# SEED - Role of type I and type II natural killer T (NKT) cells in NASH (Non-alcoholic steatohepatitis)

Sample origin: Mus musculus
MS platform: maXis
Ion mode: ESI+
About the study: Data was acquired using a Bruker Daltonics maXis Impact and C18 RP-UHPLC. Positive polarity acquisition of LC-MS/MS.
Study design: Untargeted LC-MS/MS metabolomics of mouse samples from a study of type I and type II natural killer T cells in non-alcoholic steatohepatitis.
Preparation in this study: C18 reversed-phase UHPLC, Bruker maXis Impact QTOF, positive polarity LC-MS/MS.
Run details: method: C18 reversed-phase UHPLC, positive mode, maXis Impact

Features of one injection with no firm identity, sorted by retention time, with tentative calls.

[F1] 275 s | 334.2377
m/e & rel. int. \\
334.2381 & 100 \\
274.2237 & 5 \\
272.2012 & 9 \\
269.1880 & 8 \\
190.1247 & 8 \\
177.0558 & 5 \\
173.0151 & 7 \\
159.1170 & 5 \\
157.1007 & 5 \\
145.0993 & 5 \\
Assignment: The ion is C20H32NO3+. This scan alone may not settle the call.

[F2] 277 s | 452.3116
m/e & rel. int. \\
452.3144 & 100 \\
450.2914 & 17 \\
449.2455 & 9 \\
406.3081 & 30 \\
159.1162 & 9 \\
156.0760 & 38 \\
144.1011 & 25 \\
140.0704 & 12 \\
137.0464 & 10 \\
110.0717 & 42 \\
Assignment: Tentative composition C24H42N3O5+. This scan alone may not settle the call.

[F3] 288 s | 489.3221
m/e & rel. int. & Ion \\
372.2630 & 23 &  \\
371.2589 & 100 & C24H35O3+ \\
354.2498 & 11 &  \\
353.2469 & 36 & C24H33O2+ \\
335.2376 & 11 &  \\
173.1323 & 7 & C13H17+ \\
171.1195 & 6 &  \\
161.1317 & 8 &  \\
159.1167 & 10 & C12H15+ \\
145.1023 & 7 & C11H13+ \\
Assignment: Ion C29H45O6+, likely [M+H]+ of C29H44O6; structure open. This scan alone may not settle the call. (p = 0.74).
Chance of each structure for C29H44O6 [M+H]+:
  CC1(C)CCC2(C(=O)O)CCC3=C(CCC4C3(C)CCC3C4(C)CC(O)C(O)C3(C)C(=O)O)C2C1 (0.23)
  other (0.77)

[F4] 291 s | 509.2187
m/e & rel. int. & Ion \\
430.2649 & 9 &  \\
429.2609 & 24 & C24H38NaO5+ (SO3 lost) \\
414.2718 & 28 &  \\
413.2675 & 100 & C24H38NaO4+ (O4S lost) \\
412.2547 & 21 &  \\
411.2513 & 91 & C24H36NaO4+ (H2O4S lost) \\
373.2760 & 9 &  \\
356.2670 & 10 &  \\
355.2638 & 26 &  \\
184.0746 & 29 &  \\
Assignment: Ion C24H38NaO8S+, likely [M+Na]+ of C24H38O8S; structure open. Class: Steroids and steroid derivatives. This scan alone may not settle the call. (p = 0.92).
Chance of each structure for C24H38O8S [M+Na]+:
  CC(CCC(=O)O)C1CCC2C3C(O)CC4CC(OS(=O)(=O)O)CCC4(C)C3CC(=O)C12C (in silico) (0.12)
  CC(CCC(=O)O)C1CCC2C3C(OS(=O)(=O)O)CC4CC(=O)CCC4(C)C3CC(O)C12C (0.11)
  CC(CCC(=O)O)C1CCC2C3C(=O)CC4CC(O)CCC4(C)C3CC(OS(=O)(=O)O)C12C (in silico) (0.03)
  other (0.74)

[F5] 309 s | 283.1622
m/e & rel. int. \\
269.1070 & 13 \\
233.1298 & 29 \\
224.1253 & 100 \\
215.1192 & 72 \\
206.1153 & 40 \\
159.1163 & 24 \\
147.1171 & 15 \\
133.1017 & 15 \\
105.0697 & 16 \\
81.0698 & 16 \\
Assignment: By mass alone: 81.0698 C6H9+. No formula scored well. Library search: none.

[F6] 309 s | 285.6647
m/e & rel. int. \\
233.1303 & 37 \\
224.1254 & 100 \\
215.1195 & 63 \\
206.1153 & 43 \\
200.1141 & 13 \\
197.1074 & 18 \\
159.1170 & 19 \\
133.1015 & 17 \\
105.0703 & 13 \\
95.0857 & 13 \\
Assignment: No formula scored well. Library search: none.

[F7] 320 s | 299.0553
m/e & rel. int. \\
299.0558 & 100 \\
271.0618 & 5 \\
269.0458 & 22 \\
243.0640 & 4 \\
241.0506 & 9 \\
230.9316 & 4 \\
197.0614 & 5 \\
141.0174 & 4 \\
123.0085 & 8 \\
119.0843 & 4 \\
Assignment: The ion is C16H11O6+. This scan alone may not settle the call.

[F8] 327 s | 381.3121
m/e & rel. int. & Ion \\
381.3128 & 16 & C22H41N2O3+ precursor \\
363.3018 & 100 & C22H39N2O2+ (H2O lost) \\
347.2762 & 23 &  \\
346.2743 & 97 & C22H36NO2+ (H2O + NH3 lost) \\
292.2289 & 38 &  \\
275.2018 & 40 &  \\
247.2048 & 18 &  \\
163.0757 & 37 & C10H11O2+ \\
151.0762 & 56 & C9H11O2+ \\
149.0961 & 16 & C10H13O+ \\
Assignment: Tentative composition C22H41N2O3+. (p = 0.55)

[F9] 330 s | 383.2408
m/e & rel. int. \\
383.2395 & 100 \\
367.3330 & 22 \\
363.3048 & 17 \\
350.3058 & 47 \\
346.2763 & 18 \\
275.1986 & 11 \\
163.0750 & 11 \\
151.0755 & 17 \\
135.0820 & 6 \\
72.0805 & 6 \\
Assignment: By mass alone: 72.0805 C4H10N+. No formula scored well. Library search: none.

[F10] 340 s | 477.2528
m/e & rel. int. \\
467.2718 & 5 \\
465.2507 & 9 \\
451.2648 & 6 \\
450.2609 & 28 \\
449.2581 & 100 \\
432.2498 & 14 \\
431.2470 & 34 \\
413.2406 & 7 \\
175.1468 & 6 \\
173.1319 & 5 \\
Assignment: Losses from the precursor: CO to 449.2581, CH2O2 to 431.2470. No formula scored well. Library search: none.

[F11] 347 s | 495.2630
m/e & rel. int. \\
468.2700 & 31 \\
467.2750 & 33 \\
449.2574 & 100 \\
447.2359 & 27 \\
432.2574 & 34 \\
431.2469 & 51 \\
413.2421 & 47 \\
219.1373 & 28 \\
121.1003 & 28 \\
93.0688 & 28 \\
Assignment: Losses from the precursor: CH2O2 to 449.2574, CH2O2 + H2O to 431.2469. No formula scored well. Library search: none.

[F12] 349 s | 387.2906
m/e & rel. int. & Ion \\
369.2799 & 85 & C25H37O2+ (H2O lost) \\
337.2536 & 41 & C24H33O+ (CH6O2 lost) \\
213.1644 & 39 & C16H21+ \\
173.1328 & 39 & C13H17+ \\
161.1331 & 71 & C12H17+ \\
159.1177 & 100 & C12H15+ \\
147.1170 & 60 & C11H15+ \\
135.1175 & 49 & C10H15+ \\
133.1015 & 54 & C10H13+ \\
119.0858 & 40 & C9H11+ \\
Assignment: Likely COC(=O)CCC(C)C1CCC2C3C(O)C(O)C4CC(O)CCC4(C)C3CCC12C or a close isomer (C25H42O5, [M+H-2H2O]+). Class: Steroids and steroid derivatives. (p = 0.84).
Chance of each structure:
  COC(=O)CCC(C)C1CCC2C3C(O)C(O)C4CC(O)CCC4(C)C3CCC12C as [M+H-2H2O]+ (0.23)
  COC(=O)CCC(C)C1CCC2C3C(O)CC4(O)CC(O)CCC4(C)C3CCC12C as [M+H-2H2O]+ (0.08)
  COC(=O)CCC(C)C1CCC2C3CC(=O)C4CC(O)CCC4(C)C3CCC12C as [M+H-H2O]+ (0.04)
  other (0.65)

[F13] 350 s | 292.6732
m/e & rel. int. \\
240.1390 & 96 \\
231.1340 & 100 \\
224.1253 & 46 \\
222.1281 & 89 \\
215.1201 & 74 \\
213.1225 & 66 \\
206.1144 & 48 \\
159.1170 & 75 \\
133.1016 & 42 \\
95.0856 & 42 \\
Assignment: No formula scored well. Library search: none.

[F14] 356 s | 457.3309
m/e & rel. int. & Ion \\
414.2690 & 30 &  \\
413.2664 & 100 &  \\
189.1644 & 23 & C14H21+ \\
187.1467 & 29 &  \\
177.1638 & 23 & C13H21+ \\
175.1482 & 39 & C13H19+ \\
173.1335 & 28 & C13H17+ \\
161.1337 & 31 & C12H17+ \\
159.1192 & 21 &  \\
147.1167 & 37 & C11H15+ \\
Assignment: The ion is C29H45O4+. (p = 0.91).
Chance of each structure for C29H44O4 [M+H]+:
  30-Norhederagenin, C=C1CCC2(C(=O)O)CCC3(C)C(=CCC4C5(C)CCC(O)C(C)(CO)C5CCC43C)C2C1 (0.14)
  other (0.86)

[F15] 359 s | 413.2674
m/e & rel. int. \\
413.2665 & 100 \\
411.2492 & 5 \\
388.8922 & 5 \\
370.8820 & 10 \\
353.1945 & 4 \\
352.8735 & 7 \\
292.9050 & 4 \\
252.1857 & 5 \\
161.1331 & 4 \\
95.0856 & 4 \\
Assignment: The ion is C24H38NaO4+. This scan alone may not settle the call.

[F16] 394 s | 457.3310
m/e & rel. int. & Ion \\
439.3230 & 41 & C29H43O3+ (H2O lost) \\
217.1590 & 24 & C15H21O+ \\
189.1640 & 55 & C14H21+ \\
187.1472 & 48 &  \\
185.1325 & 36 & C14H17+ \\
175.1486 & 32 & C13H19+ \\
161.1331 & 33 & C12H17+ \\
159.1170 & 24 & C12H15+ \\
149.0972 & 100 & C10H13O+ \\
147.1161 & 29 & C11H15+ \\
Assignment: Ion C29H45O4+, likely [M+H]+ of C29H44O4; structure open. (p = 0.85).
Chance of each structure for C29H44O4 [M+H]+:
  30-Norhederagenin, C=C1CCC2(C(=O)O)CCC3(C)C(=CCC4C5(C)CCC(O)C(C)(CO)C5CCC43C)C2C1 (0.11)
  CC(C)=CCCC1=C2C(CC3(C)C2CC(O)C2C4(C)CCC(O)C(C)C4CCC23C)OC1=O (0.04)
  other (0.85)

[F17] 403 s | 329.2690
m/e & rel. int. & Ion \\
261.2217 & 47 & C18H29O+ (CH8O3 lost) \\
135.1172 & 44 & C10H15+ \\
133.1029 & 30 &  \\
123.1183 & 33 &  \\
121.1015 & 68 & C9H13+ \\
109.1015 & 95 & C8H13+ \\
107.0855 & 45 & C8H11+ \\
95.0859 & 100 & C7H11+ \\
93.0703 & 44 & C7H9+ \\
81.0693 & 48 & C6H9+ \\
Assignment: A weak lead: FA 18:1;O2 methyl ester, C19H36O4, [M+H]+. (p = 0.59)

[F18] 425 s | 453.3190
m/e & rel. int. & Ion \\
453.3183 & 100 & C24H46NaO6+ precursor \\
377.2454 & 2 &  \\
368.8763 & 3 &  \\
362.2793 & 2 &  \\
361.2678 & 2 &  \\
201.1658 & 2 &  \\
198.1294 & 2 &  \\
175.1512 & 2 &  \\
149.0135 & 2 &  \\
115.0371 & 22 & C3H8NaO3+ \\
Assignment: Ion C24H46NaO6+, likely [M+Na]+ of C24H46O6; structure open. (p = 0.89)

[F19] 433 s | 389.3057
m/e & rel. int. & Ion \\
371.2967 & 100 &  \\
215.1806 & 43 & C16H23+ \\
175.1485 & 29 & C13H19+ \\
161.1320 & 37 & C12H17+ \\
149.1327 & 29 & C11H17+ \\
147.1176 & 31 & C11H15+ \\
135.1164 & 40 & C10H15+ \\
133.1018 & 40 & C10H13+ \\
107.0859 & 24 & C8H11+ \\
95.0860 & 30 & C7H11+ \\
Assignment: The ion is C25H41O3+. Class: Steroids and steroid derivatives. (p = 1.00).
Chance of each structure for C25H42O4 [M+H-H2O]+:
  Methyl Deoxycholate, COC(=O)CCC(C)C1CCC2C3CCC4CC(O)CCC4(C)C3CC(O)C12C (0.23)
  COC1CCC2(C)C(CCC3C2CC(O)C2(C)C(C(C)CCC(=O)O)CCC32)C1 (0.03)
  other (0.74)

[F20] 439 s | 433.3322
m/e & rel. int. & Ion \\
433.3373 & 7 &  \\
415.3221 & 18 & C27H43O3+ (H2O lost) \\
274.2251 & 21 &  \\
273.2215 & 100 & C19H29O+ \\
256.2157 & 27 &  \\
255.2116 & 100 & C19H27+ \\
161.1334 & 22 & C12H17+ \\
159.1168 & 8 & C12H15+ \\
147.1188 & 15 &  \\
145.1026 & 7 &  \\
Assignment: [M+H]+ of C27H44O4; a weak lead is Barbourgenin, CC1C2C(CC3C4CCC5CC(O)CCC5(C)C4CCC32C)OC12CCC(CO)CO2 or something close to it. (p = 0.50)

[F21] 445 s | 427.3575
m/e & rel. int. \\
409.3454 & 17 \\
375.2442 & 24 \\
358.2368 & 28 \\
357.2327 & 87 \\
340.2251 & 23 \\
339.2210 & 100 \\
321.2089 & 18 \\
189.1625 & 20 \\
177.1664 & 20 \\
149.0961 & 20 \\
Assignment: Tentative composition C29H47O2+. This spectrum alone may not be enough to confirm it. Much of the strong signal is not assigned to this ion.

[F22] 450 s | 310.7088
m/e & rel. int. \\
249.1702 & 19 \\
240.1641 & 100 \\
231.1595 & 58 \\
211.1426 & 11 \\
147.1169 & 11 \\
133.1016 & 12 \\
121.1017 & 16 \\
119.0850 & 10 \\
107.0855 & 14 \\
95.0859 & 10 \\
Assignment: By mass alone: 107.0855 C8H11+, 95.0859 C7H11+. No formula scored well. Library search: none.

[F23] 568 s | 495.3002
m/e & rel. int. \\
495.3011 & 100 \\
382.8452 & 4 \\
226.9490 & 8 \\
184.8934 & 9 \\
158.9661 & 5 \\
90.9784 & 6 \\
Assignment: Tentative composition C33H39N2O2+. This scan alone may not settle the call.

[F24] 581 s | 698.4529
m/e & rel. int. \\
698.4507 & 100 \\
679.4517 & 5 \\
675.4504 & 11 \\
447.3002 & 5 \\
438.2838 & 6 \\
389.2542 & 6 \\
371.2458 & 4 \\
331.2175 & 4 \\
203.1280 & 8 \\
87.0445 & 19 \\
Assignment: Reads as siloxane background ion. This scan alone may not settle the call. (p = 0.93)

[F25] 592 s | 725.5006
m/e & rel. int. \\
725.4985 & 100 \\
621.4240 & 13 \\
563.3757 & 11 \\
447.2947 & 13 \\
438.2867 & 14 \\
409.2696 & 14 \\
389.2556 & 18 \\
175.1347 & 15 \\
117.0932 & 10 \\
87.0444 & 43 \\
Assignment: By mass alone: 87.0444 C4H7O2+. No formula scored well. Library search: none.

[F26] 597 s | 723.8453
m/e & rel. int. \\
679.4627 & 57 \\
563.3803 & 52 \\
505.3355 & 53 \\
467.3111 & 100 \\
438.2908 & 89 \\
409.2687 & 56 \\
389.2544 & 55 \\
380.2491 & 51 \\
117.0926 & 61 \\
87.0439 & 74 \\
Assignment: By mass alone: 87.0439 C4H7O2+. No formula scored well. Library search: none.

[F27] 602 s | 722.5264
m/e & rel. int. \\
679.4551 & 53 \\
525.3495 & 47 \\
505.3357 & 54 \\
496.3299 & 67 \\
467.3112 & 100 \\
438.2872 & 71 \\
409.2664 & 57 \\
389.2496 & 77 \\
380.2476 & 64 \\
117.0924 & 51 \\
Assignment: No formula scored well. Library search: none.

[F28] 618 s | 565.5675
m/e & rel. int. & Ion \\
563.3723 & 9 &  \\
327.3380 & 22 & C20H43N2O+ \\
311.3138 & 23 &  \\
310.3115 & 82 & C20H40NO+ \\
309.3278 & 15 & C20H41N2+ \\
299.3085 & 21 &  \\
283.2841 & 18 &  \\
282.2801 & 100 & C18H36NO+ \\
281.2980 & 11 &  \\
226.9509 & 10 &  \\
Assignment: Tentative composition C36H73N2O2+. This spectrum alone may not be enough to confirm it. (p = 0.83).
Chance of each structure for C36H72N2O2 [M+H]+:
  N-[2-(hexadecanoylamino)ethyl]octadecanamide, CCCCCCCCCCCCCCCCCC(=O)NCCNC(=O)CCCCCCCCCCCCCCC (0.11)
  CCCCCCCCCCCCCCCC(=O)NCCN(CC)C(=O)CCCCCCCCCCCCCCC (in silico) (0.05)
  other (0.84)

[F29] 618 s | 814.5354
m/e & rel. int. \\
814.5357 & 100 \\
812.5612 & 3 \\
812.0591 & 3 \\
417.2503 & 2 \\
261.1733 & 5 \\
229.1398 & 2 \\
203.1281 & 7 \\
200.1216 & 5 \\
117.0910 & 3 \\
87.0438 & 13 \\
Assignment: By mass alone: 117.0910 C6H13O2+, 87.0438 C4H7O2+. No formula scored well. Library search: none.

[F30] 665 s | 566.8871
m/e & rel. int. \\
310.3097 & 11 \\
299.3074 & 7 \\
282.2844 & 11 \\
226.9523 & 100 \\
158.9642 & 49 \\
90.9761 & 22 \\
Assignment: Reads as inorganic or metal-containing ion. (p = 0.80)

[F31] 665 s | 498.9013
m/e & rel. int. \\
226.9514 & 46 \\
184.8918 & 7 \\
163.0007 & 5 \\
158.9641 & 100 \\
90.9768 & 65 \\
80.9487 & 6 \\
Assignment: Probably not a sample metabolite as such: salt cluster ion, C7H3O10F6Na6+. (p = 0.96)

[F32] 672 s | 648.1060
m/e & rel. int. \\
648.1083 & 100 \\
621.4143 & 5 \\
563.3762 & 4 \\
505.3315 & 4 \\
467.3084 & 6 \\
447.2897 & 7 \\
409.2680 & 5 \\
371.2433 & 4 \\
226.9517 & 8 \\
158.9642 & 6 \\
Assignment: Reads as inorganic or metal-containing ion. This scan alone may not settle the call. (p = 0.66)

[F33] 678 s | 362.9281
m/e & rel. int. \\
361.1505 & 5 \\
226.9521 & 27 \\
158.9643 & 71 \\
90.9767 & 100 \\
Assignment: Reads as inorganic or metal-containing ion. (p = 0.80)

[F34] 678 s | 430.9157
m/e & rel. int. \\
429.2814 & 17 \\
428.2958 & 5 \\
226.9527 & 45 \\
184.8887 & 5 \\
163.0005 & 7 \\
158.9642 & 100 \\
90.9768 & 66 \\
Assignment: Probably not a sample metabolite as such: salt cluster ion, C6H6O12Na7+. (p = 0.84)
